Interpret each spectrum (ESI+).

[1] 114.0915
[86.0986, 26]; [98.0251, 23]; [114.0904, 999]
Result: Composition C6H12NO+; not identified further. A better scan would help confirm this. Retention 130 s.

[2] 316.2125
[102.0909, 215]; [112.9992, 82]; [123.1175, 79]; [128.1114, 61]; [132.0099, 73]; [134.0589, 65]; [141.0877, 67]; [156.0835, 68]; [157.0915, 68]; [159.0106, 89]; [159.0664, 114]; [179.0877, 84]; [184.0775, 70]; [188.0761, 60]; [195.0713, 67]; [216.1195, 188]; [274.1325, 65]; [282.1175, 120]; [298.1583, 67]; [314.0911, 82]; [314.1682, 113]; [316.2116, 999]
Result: Composition C16H30NO5+; not identified further. A better scan would help confirm this. Retention 142 s.

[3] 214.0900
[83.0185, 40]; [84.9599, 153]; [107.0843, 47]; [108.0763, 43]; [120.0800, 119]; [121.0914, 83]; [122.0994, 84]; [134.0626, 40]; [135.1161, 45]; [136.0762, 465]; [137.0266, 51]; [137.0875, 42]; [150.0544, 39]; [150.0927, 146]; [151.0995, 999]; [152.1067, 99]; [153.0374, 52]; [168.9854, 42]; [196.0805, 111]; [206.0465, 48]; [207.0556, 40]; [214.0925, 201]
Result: C10H16NO2S+; most likely C10H15NO2S as [M+H]+. No structure assigned. A better scan would help confirm this. Retention 135 s.
Possible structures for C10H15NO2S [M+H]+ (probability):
  0.14 4-methoxy-3,5-dimethyl-2-(methylsulfinylmethyl)pyridine, COc1c(C)cnc(CS(C)=O)c1C
  0.86 something else
Fragment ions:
  120.0800 C8H10N+
  134.0626 C5H12NOS+
  135.1161 C10H15+
  136.0762 C8H10NO+
  151.0995 C9H13NO+•
  152.1067 C9H14NO+
  153.0374 C8H9OS+

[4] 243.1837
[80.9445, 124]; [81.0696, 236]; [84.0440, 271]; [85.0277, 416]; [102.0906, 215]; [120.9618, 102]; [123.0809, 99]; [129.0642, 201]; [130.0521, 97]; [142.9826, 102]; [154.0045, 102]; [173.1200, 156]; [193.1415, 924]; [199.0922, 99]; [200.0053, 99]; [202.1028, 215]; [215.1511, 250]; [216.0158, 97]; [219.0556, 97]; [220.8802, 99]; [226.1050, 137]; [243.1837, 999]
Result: Fragments with one fitting formula: 81.0696 C6H9+. Retention 141 s.

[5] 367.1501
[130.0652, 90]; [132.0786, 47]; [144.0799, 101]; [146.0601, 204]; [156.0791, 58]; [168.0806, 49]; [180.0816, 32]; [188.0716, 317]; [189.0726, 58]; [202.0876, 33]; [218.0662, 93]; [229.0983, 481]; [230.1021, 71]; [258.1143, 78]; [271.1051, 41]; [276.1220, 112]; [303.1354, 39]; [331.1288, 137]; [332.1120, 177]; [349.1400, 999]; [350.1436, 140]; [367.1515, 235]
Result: Likely 1-beta-D-Glucopyranosyl-L-tryptophan, NC(Cc1cn(C2OC(CO)C(O)C(O)C2O)c2ccccc12)C(=O)O or a close isomer (C17H22N2O7, [M+H]+). Retention 132 s.
Possible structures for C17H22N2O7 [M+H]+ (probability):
  0.30 Tryptophan 2-C-mannoside, NC(Cc1c(C2OC(CO)C(O)C(O)C2O)[nH]c2ccccc12)C(=O)O
  0.22 1-beta-D-Glucopyranosyl-L-tryptophan, NC(Cc1cn(C2OC(CO)C(O)C(O)C2O)c2ccccc12)C(=O)O
  0.03 O=C(O)C1Cc2c([nH]c3ccccc23)C(C(O)C(O)C(O)C(O)CO)N1
  0.45 something else
Fragment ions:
  130.0652 C9H8N+
  144.0799 C10H10N+
  146.0601 C9H8NO+
  168.0806 C12H10N+
  188.0716 C11H10NO2+
  218.0662 C8H12NO6+
  229.0983 C13H13N2O2+
  331.1288 C17H19N2O5+
  332.1120 C17H18NO6+
  349.1400 C17H21N2O6+
  367.1515 C17H23N2O7+ (precursor)

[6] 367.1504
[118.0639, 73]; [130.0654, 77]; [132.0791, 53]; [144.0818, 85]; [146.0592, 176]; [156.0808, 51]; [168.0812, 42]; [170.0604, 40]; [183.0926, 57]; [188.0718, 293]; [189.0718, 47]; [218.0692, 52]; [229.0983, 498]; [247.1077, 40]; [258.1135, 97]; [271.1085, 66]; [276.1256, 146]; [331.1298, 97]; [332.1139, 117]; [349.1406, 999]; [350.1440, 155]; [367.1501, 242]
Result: Likely 1-beta-D-Glucopyranosyl-L-tryptophan, NC(Cc1cn(C2OC(CO)C(O)C(O)C2O)c2ccccc12)C(=O)O or a close isomer (C17H22N2O7, [M+H]+). Retention 133 s.
Possible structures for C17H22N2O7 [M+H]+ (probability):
  0.30 Tryptophan 2-C-mannoside, NC(Cc1c(C2OC(CO)C(O)C(O)C2O)[nH]c2ccccc12)C(=O)O
  0.22 1-beta-D-Glucopyranosyl-L-tryptophan, NC(Cc1cn(C2OC(CO)C(O)C(O)C2O)c2ccccc12)C(=O)O
  0.03 O=C(O)C1Cc2c([nH]c3ccccc23)C(C(O)C(O)C(O)C(O)CO)N1
  0.45 something else
Fragment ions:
  130.0654 C9H8N+
  144.0818 C10H10N+
  156.0808 C11H10N+
  168.0812 C12H10N+
  183.0926 C12H11N2+
  229.0983 C13H13N2O2+
  258.1135 C15H16NO3+
  271.1085 C15H15N2O3+
  331.1298 C17H19N2O5+
  332.1139 C17H18NO6+
  349.1406 C17H21N2O6+
  367.1501 C17H23N2O7+ (precursor)

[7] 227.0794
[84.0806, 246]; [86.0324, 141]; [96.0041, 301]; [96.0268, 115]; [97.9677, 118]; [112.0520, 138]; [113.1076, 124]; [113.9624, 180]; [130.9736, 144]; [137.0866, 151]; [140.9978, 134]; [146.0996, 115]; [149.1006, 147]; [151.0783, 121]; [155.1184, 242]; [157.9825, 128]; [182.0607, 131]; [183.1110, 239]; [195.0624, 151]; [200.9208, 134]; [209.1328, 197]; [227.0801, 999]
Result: Composition C11H12N2NaO2+; not identified further. This ion alone may not settle the call. Some main peaks are unassigned, so the spectrum may be mixed. Retention 129 s.

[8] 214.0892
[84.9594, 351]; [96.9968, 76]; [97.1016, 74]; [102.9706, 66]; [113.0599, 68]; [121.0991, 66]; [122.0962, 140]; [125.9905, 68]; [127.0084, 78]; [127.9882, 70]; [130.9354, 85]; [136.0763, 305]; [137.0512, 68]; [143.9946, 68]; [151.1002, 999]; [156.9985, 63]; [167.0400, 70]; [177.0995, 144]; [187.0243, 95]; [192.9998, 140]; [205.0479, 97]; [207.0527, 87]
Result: C10H16NO2S+; most likely C10H15NO2S as [M+H]+. No structure assigned. Likely class: Pyridines and derivatives. A better scan would help confirm this. Retention 137 s.
Possible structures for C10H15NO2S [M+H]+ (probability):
  0.14 4-methoxy-3,5-dimethyl-2-(methylsulfinylmethyl)pyridine, COc1c(C)cnc(CS(C)=O)c1C
  0.86 something else
Fragment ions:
  97.1016 C7H13+
  113.0599 C6H9O2+
  122.0962 C8H12N+
  136.0763 C8H10NO+
  151.1002 C9H13NO+•

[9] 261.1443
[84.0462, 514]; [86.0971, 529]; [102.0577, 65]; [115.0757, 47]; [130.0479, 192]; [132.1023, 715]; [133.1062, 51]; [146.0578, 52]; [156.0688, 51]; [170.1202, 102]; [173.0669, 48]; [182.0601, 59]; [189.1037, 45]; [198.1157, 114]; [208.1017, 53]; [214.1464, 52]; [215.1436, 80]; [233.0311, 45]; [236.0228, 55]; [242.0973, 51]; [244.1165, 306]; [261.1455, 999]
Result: Composition C11H21N2O5+; not identified further. A better scan would help confirm this. Retention 131 s.

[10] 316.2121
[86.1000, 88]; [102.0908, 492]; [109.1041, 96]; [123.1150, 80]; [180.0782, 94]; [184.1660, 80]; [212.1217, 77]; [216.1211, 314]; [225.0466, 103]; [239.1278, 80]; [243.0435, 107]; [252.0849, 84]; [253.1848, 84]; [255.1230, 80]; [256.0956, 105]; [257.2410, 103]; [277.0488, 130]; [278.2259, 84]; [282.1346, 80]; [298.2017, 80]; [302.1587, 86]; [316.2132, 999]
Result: Tentative composition C16H30NO5+. Retention 140 s.

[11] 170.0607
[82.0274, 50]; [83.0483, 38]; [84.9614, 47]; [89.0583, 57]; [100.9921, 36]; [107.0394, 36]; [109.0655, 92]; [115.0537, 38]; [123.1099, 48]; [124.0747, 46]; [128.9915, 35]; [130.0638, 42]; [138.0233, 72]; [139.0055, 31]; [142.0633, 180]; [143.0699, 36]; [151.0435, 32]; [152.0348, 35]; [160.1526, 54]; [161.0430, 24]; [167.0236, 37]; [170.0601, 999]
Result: Composition C11H8NO+; not identified further. A better scan would help confirm this. Retention 133 s.

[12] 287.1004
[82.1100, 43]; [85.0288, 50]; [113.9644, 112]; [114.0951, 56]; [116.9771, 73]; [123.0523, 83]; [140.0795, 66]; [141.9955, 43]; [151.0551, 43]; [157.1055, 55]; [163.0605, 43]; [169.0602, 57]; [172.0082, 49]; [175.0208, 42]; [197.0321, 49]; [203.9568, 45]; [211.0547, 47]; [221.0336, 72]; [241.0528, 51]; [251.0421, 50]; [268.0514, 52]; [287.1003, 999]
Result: Tentative composition C13H16N2NaO4+. A better scan would help confirm this. Retention 137 s.

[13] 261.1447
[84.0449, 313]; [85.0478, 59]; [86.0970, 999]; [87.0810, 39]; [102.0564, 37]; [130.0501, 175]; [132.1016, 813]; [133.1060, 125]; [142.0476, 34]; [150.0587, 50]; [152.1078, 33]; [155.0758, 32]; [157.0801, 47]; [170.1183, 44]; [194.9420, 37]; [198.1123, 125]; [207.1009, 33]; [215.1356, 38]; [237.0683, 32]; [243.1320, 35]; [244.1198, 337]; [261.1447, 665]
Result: Tentatively gamma-Glutamylleucine, CC(C)CC(NC(=O)CCC(N)C(=O)O)C(=O)O or a related isomer (C11H20N2O5, [M+H]+). Retention 133 s.
Possible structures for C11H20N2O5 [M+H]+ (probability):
  0.52 gamma-Glutamylleucine, CC(C)CC(NC(=O)CCC(N)C(=O)O)C(=O)O
  0.14 gamma-Glu-Ile, CCC(C)C(NC(=O)CCC(N)C(=O)O)C(=O)O
  0.34 something else
Fragment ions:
  84.0449 C4H6NO+
  86.0970 C5H12N+
  130.0501 C5H8NO3+
  132.1016 C6H14NO2+
  170.1183 C9H16NO2+
  198.1123 C10H16NO3+
  261.1447 C11H21N2O5+ (precursor)

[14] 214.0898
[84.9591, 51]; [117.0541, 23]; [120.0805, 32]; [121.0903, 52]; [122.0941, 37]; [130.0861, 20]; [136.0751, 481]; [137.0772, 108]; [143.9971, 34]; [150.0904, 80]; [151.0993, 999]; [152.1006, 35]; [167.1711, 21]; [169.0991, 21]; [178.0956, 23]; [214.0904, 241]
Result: C10H16NO2S+; most likely C10H15NO2S as [M+H]+. No structure assigned. A better scan would help confirm this. Retention 129 s.
Possible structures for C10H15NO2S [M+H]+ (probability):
  0.41 4-methoxy-3,5-dimethyl-2-(methylsulfinylmethyl)pyridine, COc1c(C)cnc(CS(C)=O)c1C
  0.59 something else
Fragment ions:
  136.0751 C8H10NO+
  151.0993 C9H13NO+•
  214.0904 C10H16NO2S+ (precursor)

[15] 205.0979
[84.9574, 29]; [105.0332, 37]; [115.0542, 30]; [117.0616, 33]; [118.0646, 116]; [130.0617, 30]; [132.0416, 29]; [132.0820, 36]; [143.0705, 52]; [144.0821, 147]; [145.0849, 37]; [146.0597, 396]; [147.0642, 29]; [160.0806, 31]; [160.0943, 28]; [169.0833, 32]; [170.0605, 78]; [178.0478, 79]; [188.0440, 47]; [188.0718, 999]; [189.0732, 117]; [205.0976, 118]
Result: Likely Tryptophan, NC(Cc1c[nH]c2ccccc12)C(=O)O (C11H12N2O2, [M+H]+). A better scan would help confirm this. Retention 140 s.
Possible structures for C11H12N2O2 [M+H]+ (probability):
  0.87 Tryptophan, NC(Cc1c[nH]c2ccccc12)C(=O)O
  0.13 something else
Fragment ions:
  118.0646 C8H8N+ (piece *c1c[nH]c2ccccc12)
  146.0597 C9H8NO+
  170.0605 C11H8NO+
  188.0718 C11H10NO2+
  205.0976 C11H13N2O2+ (precursor)

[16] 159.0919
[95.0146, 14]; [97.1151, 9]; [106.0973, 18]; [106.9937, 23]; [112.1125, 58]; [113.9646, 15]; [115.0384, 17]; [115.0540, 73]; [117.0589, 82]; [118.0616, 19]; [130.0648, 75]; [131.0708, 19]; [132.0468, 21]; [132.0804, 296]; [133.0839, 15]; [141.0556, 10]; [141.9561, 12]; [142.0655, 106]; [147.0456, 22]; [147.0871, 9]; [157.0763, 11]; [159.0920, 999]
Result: C10H11N2+; most likely C10H10N2 as [M+H]+. No structure assigned. A better scan would help confirm this. Retention 128 s.
Possible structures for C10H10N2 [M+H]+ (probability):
  0.34 1,2,3,4-tetrahydropyrrolo[2,3-b]indole, c1ccc2c3c([nH]c2c1)NCC3
  0.05 3-(aziridin-2-yl)-1H-indole, c1ccc2c(C3CN3)c[nH]c2c1
  0.03 2-(1H-indol-3-yl)ethanimine, N=CCc1c[nH]c2ccccc12
  0.58 something else
Fragment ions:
  115.0540 C9H7+
  130.0648 C9H8N+
  132.0804 C9H10N+
  142.0655 C10H8N+
  159.0920 C10H11N2+ (precursor)

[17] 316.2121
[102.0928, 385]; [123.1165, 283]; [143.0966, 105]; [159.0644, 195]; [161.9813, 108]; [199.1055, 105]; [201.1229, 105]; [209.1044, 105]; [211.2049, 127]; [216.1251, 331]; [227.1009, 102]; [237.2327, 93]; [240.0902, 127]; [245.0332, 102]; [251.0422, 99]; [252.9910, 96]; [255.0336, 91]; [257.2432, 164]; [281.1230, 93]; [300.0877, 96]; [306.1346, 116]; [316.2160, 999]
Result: Fragments with one fitting formula: 123.1165 C9H15+. Retention 141 s.

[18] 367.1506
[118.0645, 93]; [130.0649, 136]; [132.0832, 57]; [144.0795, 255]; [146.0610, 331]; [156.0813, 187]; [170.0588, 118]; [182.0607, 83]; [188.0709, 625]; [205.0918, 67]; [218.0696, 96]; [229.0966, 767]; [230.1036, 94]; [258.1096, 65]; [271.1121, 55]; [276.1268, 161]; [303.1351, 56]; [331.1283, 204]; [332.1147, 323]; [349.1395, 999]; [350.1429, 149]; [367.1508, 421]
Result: Likely 1-beta-D-Glucopyranosyl-L-tryptophan, NC(Cc1cn(C2OC(CO)C(O)C(O)C2O)c2ccccc12)C(=O)O or a close isomer (C17H22N2O7, [M+H]+). Retention 135 s.
Possible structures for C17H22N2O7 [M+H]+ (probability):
  0.30 Tryptophan 2-C-mannoside, NC(Cc1c(C2OC(CO)C(O)C(O)C2O)[nH]c2ccccc12)C(=O)O
  0.22 1-beta-D-Glucopyranosyl-L-tryptophan, NC(Cc1cn(C2OC(CO)C(O)C(O)C2O)c2ccccc12)C(=O)O
  0.03 O=C(O)C1Cc2c([nH]c3ccccc23)C(C(O)C(O)C(O)C(O)CO)N1
  0.45 something else
Fragment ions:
  118.0645 C8H8N+
  130.0649 C9H8N+
  146.0610 C9H8NO+
  156.0813 C11H10N+
  182.0607 C12H8NO+
  188.0709 C11H10NO2+
  229.0966 C13H13N2O2+
  303.1351 C16H19N2O4+
  331.1283 C17H19N2O5+
  349.1395 C17H21N2O6+
  367.1508 C17H23N2O7+ (precursor)

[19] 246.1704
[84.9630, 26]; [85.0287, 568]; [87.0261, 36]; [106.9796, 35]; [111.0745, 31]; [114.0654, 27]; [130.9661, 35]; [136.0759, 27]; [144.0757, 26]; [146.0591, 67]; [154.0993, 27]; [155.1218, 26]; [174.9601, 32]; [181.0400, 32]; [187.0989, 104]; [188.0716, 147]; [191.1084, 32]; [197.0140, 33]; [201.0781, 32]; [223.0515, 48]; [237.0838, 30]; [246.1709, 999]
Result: Tentative composition C12H24NO4+. Retention 135 s.
Fragment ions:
  85.0287 C4H5O2+
  246.1709 C12H24NO4+ (precursor)

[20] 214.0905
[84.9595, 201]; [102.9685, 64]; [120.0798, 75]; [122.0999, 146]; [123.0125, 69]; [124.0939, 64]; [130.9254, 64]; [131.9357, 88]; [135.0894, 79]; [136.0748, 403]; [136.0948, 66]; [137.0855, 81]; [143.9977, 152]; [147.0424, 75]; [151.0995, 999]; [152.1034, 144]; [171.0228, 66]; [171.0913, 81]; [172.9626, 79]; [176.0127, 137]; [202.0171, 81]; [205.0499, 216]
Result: Composition C10H16NO2S+; not identified further. A better scan would help confirm this. Retention 138 s.

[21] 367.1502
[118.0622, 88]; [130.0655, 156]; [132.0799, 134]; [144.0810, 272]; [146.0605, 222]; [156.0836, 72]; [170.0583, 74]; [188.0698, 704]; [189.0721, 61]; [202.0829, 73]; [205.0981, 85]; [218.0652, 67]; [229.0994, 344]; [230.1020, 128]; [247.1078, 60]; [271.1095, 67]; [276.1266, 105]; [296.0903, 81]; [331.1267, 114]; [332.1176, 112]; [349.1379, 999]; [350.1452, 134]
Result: Composition C17H23N2O7+; not identified further. A better scan would help confirm this. Retention 128 s.

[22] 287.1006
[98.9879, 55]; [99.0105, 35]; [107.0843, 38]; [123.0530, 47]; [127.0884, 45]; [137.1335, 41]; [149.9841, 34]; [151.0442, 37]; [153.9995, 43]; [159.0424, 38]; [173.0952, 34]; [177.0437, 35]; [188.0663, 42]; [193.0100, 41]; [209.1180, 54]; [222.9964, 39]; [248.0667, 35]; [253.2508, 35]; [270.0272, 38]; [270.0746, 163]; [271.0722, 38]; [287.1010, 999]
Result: Tentative composition C13H16N2NaO4+. A better scan would help confirm this. Retention 136 s.

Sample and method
Organism or sample type: Homo sapiens
Instrument: maXis 4G
Preparation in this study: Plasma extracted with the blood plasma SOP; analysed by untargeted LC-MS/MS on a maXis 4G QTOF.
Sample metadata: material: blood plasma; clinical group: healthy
Project: Nobel twin study blood plasma
